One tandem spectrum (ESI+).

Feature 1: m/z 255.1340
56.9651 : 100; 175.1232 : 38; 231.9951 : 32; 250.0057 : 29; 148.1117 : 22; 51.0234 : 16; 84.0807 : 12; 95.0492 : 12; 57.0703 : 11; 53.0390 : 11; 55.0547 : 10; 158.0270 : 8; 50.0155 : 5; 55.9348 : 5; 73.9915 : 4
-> Ion formula probably C12H19N2O4+. The call may need more than this one scan. Some main peaks are unassigned, so the spectrum may be mixed. Retention 4.1 min.

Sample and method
Species: Homo sapiens
Mass spectrometer: Q Exactive
Sample: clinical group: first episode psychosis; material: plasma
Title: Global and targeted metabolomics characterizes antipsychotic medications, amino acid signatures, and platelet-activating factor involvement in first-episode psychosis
